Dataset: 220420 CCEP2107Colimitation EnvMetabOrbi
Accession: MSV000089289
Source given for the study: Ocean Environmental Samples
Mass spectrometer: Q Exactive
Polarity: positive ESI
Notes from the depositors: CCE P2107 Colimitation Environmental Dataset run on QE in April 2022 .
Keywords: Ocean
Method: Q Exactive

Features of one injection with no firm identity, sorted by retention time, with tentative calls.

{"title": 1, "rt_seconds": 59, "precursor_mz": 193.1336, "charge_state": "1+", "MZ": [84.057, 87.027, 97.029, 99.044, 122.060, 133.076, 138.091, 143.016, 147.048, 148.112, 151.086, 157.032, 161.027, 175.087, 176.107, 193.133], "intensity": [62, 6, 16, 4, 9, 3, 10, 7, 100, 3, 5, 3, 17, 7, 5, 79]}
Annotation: Best ion formula, uncertain: C11H17N2O+.

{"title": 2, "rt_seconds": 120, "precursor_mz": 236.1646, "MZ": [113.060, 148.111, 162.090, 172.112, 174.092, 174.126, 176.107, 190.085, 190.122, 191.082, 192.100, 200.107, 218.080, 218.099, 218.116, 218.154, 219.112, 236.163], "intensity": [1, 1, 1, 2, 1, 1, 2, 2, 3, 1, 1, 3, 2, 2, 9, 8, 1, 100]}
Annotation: Mass differences fit H2O to 218.154, C2H6O to 190.122. Fragments with one fitting formula: 113.060 C6H9O2+. Formula: undetermined. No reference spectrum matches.

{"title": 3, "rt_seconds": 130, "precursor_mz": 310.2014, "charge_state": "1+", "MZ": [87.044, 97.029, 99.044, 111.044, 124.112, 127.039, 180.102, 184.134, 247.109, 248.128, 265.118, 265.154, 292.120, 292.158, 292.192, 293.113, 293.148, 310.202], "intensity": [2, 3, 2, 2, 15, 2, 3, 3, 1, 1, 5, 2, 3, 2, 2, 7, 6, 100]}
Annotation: Best ion formula, uncertain: C17H28NO4+.
Peak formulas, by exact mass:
  87.044 = C4H7O2+
  97.029 = C5H5O2+
  99.044 = C5H7O2+
  111.044 = C6H7O2+
  124.112 = C8H14N+
  127.039 = C6H7O3+
  180.102 = C10H14NO2+
  184.134 = C10H18NO2+
  248.128 = C14H18NO3+ (C3H10O lost)
  292.192 = C17H26NO3+ (H2O lost)
  310.202 = C17H28NO4+ precursor

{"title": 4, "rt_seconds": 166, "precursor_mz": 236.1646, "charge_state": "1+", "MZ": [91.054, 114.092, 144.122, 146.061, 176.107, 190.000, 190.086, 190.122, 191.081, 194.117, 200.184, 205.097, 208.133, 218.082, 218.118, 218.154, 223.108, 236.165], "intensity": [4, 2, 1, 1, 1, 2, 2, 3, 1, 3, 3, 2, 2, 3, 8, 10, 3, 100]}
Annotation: The ion is C14H22NO2+.

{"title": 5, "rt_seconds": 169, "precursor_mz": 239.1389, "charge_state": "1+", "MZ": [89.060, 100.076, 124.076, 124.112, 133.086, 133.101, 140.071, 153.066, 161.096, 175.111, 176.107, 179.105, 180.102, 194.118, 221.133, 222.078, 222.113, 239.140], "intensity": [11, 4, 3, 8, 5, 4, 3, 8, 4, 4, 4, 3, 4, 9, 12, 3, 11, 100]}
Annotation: The ion is C12H19N2O3+.
Peak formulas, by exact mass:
  100.076 = C5H10NO+
  124.076 = C7H10NO+
  124.112 = C8H14N+
  140.071 = C7H10NO2+ (C5H9NO lost)
  153.066 = C7H9N2O2+ (C5H10O lost)
  161.096 = C11H13O+ (CH6N2O2 lost)
  176.107 = C11H14NO+ (CH5NO2 lost)
  180.102 = C10H14NO2+ (C2H5NO lost)
  194.118 = C11H16NO2+ (CH3NO lost)
  222.113 = C12H16NO3+ (NH3 lost)
  239.140 = C12H19N2O3+ precursor

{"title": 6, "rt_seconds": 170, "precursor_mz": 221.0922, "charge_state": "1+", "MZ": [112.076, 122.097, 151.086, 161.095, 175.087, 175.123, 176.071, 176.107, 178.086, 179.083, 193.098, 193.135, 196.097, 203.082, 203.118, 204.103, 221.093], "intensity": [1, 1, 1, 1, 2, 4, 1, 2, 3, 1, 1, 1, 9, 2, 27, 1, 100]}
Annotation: Best ion formula, uncertain: C11H13N2O3+. This spectrum alone may not be enough to confirm it.

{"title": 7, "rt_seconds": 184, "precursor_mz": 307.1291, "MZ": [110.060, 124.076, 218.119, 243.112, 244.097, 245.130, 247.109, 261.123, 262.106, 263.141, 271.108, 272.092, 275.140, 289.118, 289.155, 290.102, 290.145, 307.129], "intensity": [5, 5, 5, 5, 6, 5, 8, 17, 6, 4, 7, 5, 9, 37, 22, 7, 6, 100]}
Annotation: Best ion formula, uncertain: C15H19N2O5+.
Peak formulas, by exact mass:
  110.060 = C6H8NO+
  124.076 = C7H10NO+
  218.119 = C13H16NO2+ (C2H3NO3 lost)
  243.112 = C14H15N2O2+ (CH2O2 + H2O lost)
  244.097 = C14H14NO3+ (CH5NO2 lost)
  245.130 = C14H17N2O2+ (CH2O3 lost)
  261.123 = C14H17N2O3+ (CH2O2 lost)
  271.108 = C15H15N2O3+ (2 H2O lost)
  272.092 = C15H14NO4+ (H2O + NH3 lost)
  289.118 = C15H17N2O4+ (H2O lost)
  290.102 = C15H16NO5+ (NH3 lost)
  307.129 = C15H19N2O5+ precursor

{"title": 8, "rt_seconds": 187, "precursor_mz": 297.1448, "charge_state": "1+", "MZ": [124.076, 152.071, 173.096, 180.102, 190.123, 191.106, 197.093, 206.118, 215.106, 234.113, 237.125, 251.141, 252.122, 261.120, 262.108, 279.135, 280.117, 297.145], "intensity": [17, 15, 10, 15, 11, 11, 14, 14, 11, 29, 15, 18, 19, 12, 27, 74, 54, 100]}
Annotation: The ion is C14H21N2O5+.
Peak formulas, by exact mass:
  124.076 = C7H10NO+
  152.071 = C8H10NO2+
  173.096 = C12H13O+
  180.102 = C10H14NO2+
  190.123 = C12H16NO+
  191.106 = C12H15O2+
  197.093 = C9H13N2O3+
  206.118 = C12H16NO2+ (C2H5NO3 lost)
  234.113 = C13H16NO3+ (CH5NO2 lost)
  252.122 = C13H18NO4+ (CH3NO lost)
  262.108 = C14H16NO4+ (H2O + NH3 lost)
  297.145 = C14H21N2O5+ precursor

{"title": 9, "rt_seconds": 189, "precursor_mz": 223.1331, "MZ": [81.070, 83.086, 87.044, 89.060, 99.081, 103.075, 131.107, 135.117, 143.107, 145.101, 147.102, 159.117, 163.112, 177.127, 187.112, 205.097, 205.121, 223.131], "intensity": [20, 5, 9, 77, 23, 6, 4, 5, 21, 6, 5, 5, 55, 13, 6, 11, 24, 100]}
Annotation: Mass differences fit CH2O2 to 177.127, C2H4O2 to 163.112. Fragments with one fitting formula: 163.112 C11H15O+, 159.117 C12H15+, 143.107 C8H15O2+, 135.117 C10H15+, 103.075 C5H11O2+, 99.081 C6H11O+, 89.060 C4H9O2+, 87.044 C4H7O2+, 83.086 C6H11+, 81.070 C6H9+. Possible markers: 89.060 (polyethylene glycol unit). Formula: undetermined. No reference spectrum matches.

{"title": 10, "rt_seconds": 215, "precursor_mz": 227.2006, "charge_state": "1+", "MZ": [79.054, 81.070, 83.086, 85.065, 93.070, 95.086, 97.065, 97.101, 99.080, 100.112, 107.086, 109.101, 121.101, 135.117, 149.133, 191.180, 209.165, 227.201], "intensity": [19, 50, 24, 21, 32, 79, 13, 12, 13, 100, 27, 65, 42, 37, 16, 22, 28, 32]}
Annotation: C14H27O2+; most likely C14H26O2 as [M+H]+. No structure assigned.
Peak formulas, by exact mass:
  79.054 = C6H7+
  81.070 = C6H9+
  83.086 = C6H11+
  85.065 = C5H9O+
  93.070 = C7H9+
  95.086 = C7H11+
  97.065 = C6H9O+
  97.101 = C7H13+
  99.080 = C6H11O+
  107.086 = C8H11+
  109.101 = C8H13+
  149.133 = C11H17+ (C3H10O2 lost)
  191.180 = C14H23+ (2 H2O lost)
  227.201 = C14H27O2+ precursor

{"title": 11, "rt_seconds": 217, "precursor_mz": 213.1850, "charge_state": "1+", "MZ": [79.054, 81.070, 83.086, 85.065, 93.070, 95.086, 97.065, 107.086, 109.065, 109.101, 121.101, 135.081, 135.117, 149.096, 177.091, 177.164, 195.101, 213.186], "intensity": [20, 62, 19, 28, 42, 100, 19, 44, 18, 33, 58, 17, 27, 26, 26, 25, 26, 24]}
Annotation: C13H25O2+; most likely C13H24O2 as [M+H]+. No structure assigned.
Peak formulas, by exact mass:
  79.054 = C6H7+
  81.070 = C6H9+
  83.086 = C6H11+
  85.065 = C5H9O+
  93.070 = C7H9+
  95.086 = C7H11+
  97.065 = C6H9O+
  107.086 = C8H11+
  109.065 = C7H9O+
  109.101 = C8H13+
  135.117 = C10H15+ (C3H10O2 lost)
  177.164 = C13H21+ (2 H2O lost)
  213.186 = C13H25O2+ precursor

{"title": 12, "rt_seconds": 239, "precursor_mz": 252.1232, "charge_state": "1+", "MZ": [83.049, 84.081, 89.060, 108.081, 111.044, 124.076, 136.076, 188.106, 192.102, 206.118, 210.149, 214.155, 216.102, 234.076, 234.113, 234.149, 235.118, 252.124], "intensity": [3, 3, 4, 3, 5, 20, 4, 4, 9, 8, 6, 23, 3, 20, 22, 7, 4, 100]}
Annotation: C13H18NO4+; most likely C13H17NO4 as [M+H]+. No structure assigned.
Peak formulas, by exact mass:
  83.049 = C5H7O+
  84.081 = C5H10N+
  89.060 = C4H9O2+
  108.081 = C7H10N+
  111.044 = C6H7O2+
  124.076 = C7H10NO+
  136.076 = C8H10NO+
  188.106 = C12H14NO+ (CH2O2 + H2O lost)
  192.102 = C11H14NO2+ (C2H4O2 lost)
  206.118 = C12H16NO2+ (CH2O2 lost)
  216.102 = C13H14NO2+ (2 H2O lost)
  234.113 = C13H16NO3+ (H2O lost)
  252.124 = C13H18NO4+ precursor

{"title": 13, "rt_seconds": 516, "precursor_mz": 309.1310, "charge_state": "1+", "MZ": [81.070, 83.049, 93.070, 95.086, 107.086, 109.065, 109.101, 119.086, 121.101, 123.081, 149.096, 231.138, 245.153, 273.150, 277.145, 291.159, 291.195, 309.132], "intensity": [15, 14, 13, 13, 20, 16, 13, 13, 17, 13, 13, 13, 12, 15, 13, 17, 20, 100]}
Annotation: C14H22NaO6+; most likely C14H22O6 as [M+Na]+. No structure assigned. Another ion of the same compound would help confirm this.
Peak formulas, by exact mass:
  81.070 = C6H9+
  83.049 = C5H7O+
  93.070 = C7H9+
  95.086 = C7H11+
  107.086 = C8H11+
  109.065 = C7H9O+
  109.101 = C8H13+
  119.086 = C9H11+
  123.081 = C8H11O+
  149.096 = C10H13O+
  309.132 = C14H22NaO6+ precursor

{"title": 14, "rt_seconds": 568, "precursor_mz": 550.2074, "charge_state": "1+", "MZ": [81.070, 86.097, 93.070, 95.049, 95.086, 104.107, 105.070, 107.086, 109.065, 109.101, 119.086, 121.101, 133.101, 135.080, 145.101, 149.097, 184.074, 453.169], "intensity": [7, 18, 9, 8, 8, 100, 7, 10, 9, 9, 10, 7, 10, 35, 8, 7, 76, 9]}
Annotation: Tentative formulas, best first: C30H32NO9+ (score 0.89, explains 93%). Assuming C30H32NO9+: main product ions: 149.097 C10H13O+, 135.080 C9H11O+, 119.086 C9H11+, 109.101 C8H13+, 109.065 C7H9O+, 107.086 C8H11+, 105.070 C8H9+, 104.107 C5H14NO+, 95.086 C7H11+, 95.049 C6H7O+, 93.070 C7H9+, 86.097 C5H12N+, 81.070 C6H9+. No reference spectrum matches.

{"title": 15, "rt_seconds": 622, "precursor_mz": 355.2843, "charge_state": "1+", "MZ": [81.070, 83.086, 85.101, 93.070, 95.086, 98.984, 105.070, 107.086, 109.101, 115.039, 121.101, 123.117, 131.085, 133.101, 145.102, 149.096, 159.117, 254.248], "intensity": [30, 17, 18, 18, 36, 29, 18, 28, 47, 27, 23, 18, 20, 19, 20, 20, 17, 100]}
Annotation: C21H39O4+; most likely C21H38O4 as [M+H]+. No structure assigned.
Possible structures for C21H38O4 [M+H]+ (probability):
  Rioprostil, CCCCC(C)(O)CC=CC1C(O)CC(=O)C1CCCCCCCO: 0.16
  not listed: 0.84
Peak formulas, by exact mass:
  81.070 = C6H9+
  83.086 = C6H11+
  85.101 = C6H13+
  93.070 = C7H9+
  95.086 = C7H11+
  105.070 = C8H9+
  107.086 = C8H11+
  109.101 = C8H13+
  115.039 = C5H7O3+
  123.117 = C9H15+
  131.085 = C10H11+
  149.096 = C10H13O+
  159.117 = C12H15+
